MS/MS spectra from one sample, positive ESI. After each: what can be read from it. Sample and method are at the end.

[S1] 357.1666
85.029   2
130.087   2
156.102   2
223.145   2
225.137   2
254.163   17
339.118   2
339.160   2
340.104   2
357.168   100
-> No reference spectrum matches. No formula scored well. By mass alone: 156.102 C8H14NO2+, 130.087 C6H12NO2+, 85.029 C4H5O2+. Retention time: 0.7 min.

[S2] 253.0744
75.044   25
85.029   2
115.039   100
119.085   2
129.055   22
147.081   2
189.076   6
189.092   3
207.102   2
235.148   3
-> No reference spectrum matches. No formula scored well. By mass alone: 129.055 C6H9O3+, 115.039 C5H7O3+, 75.044 C3H7O2+. Retention time: 3.2 min.

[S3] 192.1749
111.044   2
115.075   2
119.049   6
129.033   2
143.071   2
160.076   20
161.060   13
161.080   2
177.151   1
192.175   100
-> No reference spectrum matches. No formula scored well. Retention time: 5.9 min.

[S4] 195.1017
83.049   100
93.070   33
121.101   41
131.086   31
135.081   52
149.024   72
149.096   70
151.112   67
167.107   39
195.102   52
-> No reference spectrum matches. No formula scored well. By mass alone: 167.107 C10H15O2+, 151.112 C10H15O+, 149.096 C10H13O+, 135.081 C9H11O+, 131.086 C10H11+, 121.101 C9H13+, 93.070 C7H9+, 83.049 C5H7O+. Retention time: 6.4 min.

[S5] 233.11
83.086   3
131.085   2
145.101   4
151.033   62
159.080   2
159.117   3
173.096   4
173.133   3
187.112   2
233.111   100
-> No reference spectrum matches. No formula scored well. By mass alone: 159.117 C12H15+, 145.101 C11H13+. Retention time: 7.1 min.

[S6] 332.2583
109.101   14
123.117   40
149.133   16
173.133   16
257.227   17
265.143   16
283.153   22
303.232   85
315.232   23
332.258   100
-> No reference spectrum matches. No formula scored well. By mass alone: 173.133 C13H17+, 149.133 C11H17+, 123.117 C9H15+, 109.101 C8H13+. Retention time: 7.4 min.

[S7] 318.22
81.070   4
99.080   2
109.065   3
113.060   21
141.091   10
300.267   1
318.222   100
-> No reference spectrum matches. No formula scored well. By mass alone: 141.091 C8H13O2+, 113.060 C6H9O2+, 109.065 C7H9O+, 99.080 C6H11O+, 81.070 C6H9+. Retention time: 9.2 min.

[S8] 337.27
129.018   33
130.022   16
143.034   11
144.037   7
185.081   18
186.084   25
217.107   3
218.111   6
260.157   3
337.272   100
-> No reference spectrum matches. No formula scored well. By mass alone: 129.018 C5H5O4+. Retention time: 9.7 min.

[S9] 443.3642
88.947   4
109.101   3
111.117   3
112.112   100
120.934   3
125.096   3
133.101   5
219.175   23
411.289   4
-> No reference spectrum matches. No formula scored well. By mass alone: 112.112 C7H14N+. Retention time: 11.2 min.

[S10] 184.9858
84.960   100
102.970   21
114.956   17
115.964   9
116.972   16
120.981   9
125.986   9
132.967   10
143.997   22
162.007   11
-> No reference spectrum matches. No formula scored well. Retention time: 14.1 min.

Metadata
Source given for the study: environmental samples
Instrument: Q Exactive
Run details: material: reef seawater dissolved organic matter (PPL extract); setting: coral reef, Moorea; extract: solid-phase extraction (PPL)
Dataset: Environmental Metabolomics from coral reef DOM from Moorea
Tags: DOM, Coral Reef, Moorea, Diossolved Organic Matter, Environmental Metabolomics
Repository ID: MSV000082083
